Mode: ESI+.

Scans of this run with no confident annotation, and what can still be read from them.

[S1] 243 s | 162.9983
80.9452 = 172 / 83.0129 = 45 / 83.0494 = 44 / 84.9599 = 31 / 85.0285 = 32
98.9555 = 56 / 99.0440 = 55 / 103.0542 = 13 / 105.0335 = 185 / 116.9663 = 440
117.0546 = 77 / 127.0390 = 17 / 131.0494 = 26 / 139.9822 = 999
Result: Likely inorganic or metal-containing ion. Estimated probability 0.80.

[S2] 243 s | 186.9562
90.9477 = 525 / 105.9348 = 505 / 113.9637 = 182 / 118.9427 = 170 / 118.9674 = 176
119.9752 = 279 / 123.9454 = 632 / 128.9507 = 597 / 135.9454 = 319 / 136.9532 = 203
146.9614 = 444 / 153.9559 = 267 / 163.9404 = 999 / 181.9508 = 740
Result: Likely inorganic or metal-containing ion. Estimated probability 0.80.

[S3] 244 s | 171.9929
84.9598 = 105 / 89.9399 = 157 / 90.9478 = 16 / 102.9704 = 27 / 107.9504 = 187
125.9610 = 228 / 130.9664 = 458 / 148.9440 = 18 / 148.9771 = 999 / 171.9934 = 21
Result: Likely inorganic or metal-containing ion. Estimated probability 0.80.

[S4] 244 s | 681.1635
92.1183 = 19 / 142.9760 = 22 / 176.9923 = 411 C3H7NaO5P+ / 195.0017 = 70 C3H9NaO6P+ / 203.0529 = 174 C6H12NaO6+
265.0080 = 108 C6H11NaO8P+ / 267.0361 = 23 / 357.0559 = 999 C9H19NaO11P+ / 365.1037 = 50 / 414.2734 = 23
519.1083 = 654 C15H29NaO16P+ / 533.4835 = 26
Result: Ion C21H39NaO21P+, likely [M+Na]+ of C21H39O21P; structure open. This ion alone may not settle the call. Estimated probability 0.72.

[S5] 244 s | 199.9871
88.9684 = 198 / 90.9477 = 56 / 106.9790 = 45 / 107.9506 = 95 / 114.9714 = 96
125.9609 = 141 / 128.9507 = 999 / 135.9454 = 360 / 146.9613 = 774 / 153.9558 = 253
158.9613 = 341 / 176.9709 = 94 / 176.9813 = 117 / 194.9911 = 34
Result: Likely inorganic or metal-containing ion. Estimated probability 0.80.

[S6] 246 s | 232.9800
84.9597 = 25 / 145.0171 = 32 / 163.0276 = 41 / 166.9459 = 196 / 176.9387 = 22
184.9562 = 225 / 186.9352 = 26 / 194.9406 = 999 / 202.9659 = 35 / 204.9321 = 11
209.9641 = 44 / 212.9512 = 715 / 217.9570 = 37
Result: Likely inorganic or metal-containing ion. Estimated probability 0.80.

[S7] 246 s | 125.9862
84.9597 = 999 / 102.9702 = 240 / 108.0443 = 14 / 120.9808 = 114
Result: Probably not a sample metabolite as such: calcium adduct ion, CaC3H4NO2+. Estimated probability 0.65.

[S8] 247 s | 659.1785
81.0337 = 93 C5H5O+ / 98.9843 = 747 H4O4P+ / 109.0286 = 154 C6H5O2+ / 127.0388 = 42 C6H7O3+ / 155.0101 = 23
163.0605 = 35 / 173.0208 = 432 C3H10O6P+ / 261.0367 = 434 C6H14O9P+ / 335.0733 = 999 C9H20O11P+ / 385.1063 = 29
Result: Ion formula probably C21H40O21P+. Estimated probability 0.83.

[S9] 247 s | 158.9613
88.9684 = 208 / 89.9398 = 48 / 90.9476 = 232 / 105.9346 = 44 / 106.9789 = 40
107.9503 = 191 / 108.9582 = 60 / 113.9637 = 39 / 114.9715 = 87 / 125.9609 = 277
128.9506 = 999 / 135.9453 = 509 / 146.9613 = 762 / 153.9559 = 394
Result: Likely inorganic or metal-containing ion. Estimated probability 0.80.

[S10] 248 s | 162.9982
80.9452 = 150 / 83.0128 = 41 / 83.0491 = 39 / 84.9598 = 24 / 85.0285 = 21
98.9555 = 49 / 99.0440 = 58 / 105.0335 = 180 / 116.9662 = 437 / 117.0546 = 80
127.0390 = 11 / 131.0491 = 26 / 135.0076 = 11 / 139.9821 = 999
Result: Likely inorganic or metal-containing ion. Estimated probability 0.80.

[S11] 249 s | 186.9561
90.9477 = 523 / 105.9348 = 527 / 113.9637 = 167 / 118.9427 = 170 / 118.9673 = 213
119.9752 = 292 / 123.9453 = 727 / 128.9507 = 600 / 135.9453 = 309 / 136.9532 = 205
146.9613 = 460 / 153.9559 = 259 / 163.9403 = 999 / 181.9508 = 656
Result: Likely inorganic or metal-containing ion. Estimated probability 0.80.

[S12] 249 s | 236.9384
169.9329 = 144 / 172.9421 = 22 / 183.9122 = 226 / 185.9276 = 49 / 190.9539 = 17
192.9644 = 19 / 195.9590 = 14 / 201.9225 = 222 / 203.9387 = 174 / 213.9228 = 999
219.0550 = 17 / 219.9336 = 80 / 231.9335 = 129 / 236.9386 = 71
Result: Likely inorganic or metal-containing ion. Estimated probability 0.80.

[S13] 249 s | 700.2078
84.0443 = 23 / 98.0602 = 34 / 98.9841 = 219 H4O4P+ / 109.0284 = 74 C6H5O2+ / 126.0549 = 315 C6H8NO2+
138.0549 = 999 C7H8NO2+ / 144.0657 = 171 C6H10NO3+ / 163.0602 = 22 / 168.0656 = 462 C8H10NO3+ / 173.0213 = 154 C3H10O6P+
186.0762 = 447 C8H12NO4+ / 204.0867 = 845 C8H14NO5+ / 261.0369 = 167 C6H14O9P+ / 335.0736 = 325 C9H20O11P+
Result: Ion formula probably C23H43NO21P+. This ion alone may not settle the call. Estimated probability 0.52.

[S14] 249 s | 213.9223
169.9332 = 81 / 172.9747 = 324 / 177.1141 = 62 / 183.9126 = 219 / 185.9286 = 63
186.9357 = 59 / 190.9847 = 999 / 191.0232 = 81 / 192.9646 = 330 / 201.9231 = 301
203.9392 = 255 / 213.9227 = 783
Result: Likely inorganic or metal-containing ion. Estimated probability 0.80.

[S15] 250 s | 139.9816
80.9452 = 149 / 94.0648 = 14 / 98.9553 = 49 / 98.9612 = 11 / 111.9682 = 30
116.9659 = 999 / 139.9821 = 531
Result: Likely inorganic or metal-containing ion. Estimated probability 0.80.

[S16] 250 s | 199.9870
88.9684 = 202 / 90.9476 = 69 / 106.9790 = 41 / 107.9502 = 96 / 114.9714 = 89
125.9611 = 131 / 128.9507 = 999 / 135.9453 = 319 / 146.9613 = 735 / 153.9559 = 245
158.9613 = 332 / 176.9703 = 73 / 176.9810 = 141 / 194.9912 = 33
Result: Likely inorganic or metal-containing ion. Estimated probability 0.80.

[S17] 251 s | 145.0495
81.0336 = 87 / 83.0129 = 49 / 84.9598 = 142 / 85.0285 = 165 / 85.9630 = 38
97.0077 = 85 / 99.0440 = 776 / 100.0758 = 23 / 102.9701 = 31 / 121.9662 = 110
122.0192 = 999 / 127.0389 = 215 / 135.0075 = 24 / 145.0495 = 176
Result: The ion is C6H9O4+.

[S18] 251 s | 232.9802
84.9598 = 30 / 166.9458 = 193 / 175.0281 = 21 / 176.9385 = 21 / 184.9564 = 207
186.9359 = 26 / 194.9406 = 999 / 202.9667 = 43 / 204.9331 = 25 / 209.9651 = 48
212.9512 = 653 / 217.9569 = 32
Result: Likely inorganic or metal-containing ion. Estimated probability 0.80.

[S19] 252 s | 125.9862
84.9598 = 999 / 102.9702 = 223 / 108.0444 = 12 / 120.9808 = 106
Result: Probably not a sample metabolite as such: calcium adduct ion, CaC3H4NO2+. Estimated probability 0.65.

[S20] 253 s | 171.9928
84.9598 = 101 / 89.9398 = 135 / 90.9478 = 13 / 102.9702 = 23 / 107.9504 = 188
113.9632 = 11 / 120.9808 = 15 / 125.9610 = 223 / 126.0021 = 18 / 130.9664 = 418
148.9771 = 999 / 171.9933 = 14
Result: Likely inorganic or metal-containing ion. Estimated probability 0.80.

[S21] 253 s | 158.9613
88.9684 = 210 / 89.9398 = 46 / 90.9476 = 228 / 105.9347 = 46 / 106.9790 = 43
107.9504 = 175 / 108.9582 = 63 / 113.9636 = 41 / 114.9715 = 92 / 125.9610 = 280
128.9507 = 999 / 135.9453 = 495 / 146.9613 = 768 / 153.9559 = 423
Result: Likely inorganic or metal-containing ion. Estimated probability 0.80.

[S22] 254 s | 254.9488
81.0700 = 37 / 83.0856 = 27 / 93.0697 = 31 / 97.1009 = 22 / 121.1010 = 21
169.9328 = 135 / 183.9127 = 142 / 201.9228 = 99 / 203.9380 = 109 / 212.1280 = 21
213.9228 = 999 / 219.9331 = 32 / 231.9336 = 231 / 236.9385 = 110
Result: Likely inorganic or metal-containing ion. Estimated probability 0.80.

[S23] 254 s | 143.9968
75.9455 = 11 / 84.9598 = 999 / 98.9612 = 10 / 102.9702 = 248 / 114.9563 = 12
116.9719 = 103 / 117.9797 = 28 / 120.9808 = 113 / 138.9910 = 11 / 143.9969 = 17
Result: Likely inorganic or metal-containing ion. Estimated probability 0.80.

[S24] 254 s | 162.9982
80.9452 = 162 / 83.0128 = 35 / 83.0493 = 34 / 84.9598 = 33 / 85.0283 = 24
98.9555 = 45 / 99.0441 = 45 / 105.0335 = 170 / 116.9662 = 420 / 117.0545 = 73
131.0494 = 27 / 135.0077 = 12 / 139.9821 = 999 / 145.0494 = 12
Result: Likely inorganic or metal-containing ion. Estimated probability 0.80.

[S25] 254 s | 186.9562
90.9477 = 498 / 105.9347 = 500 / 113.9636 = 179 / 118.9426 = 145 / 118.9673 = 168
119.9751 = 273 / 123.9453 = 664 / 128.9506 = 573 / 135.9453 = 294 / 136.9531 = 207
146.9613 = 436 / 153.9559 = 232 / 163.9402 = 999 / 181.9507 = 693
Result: Likely inorganic or metal-containing ion. Estimated probability 0.80.

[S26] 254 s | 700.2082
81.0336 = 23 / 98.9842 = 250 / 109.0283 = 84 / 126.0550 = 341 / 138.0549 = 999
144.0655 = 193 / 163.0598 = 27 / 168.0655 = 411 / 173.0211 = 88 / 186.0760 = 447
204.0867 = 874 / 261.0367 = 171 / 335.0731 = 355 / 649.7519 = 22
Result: Tentative formulas, best first: C23H43NO21P+, score 0.81; C28H39NNaO18+, score 0.16. The first would be C23H42NO21P as [M+H]+. Assuming C23H43NO21P+: fragment formulas: 335.0731 C9H20O11P+, 261.0367 C6H14O9P+, 204.0867 C8H14NO5+, 186.0760 C8H12NO4+, 173.0211 C3H10O6P+, 168.0655 C8H10NO3+, 144.0655 C6H10NO3+, 138.0549 C7H8NO2+, 126.0550 C6H8NO2+, 109.0283 C6H5O2+, 98.9842 H4O4P+. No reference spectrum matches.

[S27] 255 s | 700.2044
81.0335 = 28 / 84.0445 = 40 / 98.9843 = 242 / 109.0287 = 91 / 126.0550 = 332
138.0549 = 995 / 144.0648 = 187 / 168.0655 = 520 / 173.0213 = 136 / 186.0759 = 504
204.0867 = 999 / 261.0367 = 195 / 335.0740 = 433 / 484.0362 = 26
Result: Tentative formulas, best first: C28H39NNaO18+, score 0.55. The first would be C28H39NO18 as [M+Na]+. Assuming C28H39NNaO18+: main product ions: 261.0367 C11H10NaO6+, 204.0867 C8H14NO5+, 186.0759 C8H12NO4+, 173.0213 C8H6NaO3+, 168.0655 C8H10NO3+, 144.0648 C6H10NO3+, 138.0549 C7H8NO2+, 126.0550 C6H8NO2+, 109.0287 C6H5O2+, 84.0445 C4H6NO+. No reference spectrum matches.

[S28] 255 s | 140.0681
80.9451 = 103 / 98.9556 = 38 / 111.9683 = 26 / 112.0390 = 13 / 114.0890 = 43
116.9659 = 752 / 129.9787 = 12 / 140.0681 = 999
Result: Likely inorganic or metal-containing ion. Estimated probability 0.80.

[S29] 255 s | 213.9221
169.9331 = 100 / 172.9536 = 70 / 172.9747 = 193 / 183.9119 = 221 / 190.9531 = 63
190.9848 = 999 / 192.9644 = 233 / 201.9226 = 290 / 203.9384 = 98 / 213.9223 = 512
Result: Likely inorganic or metal-containing ion. Estimated probability 0.80.
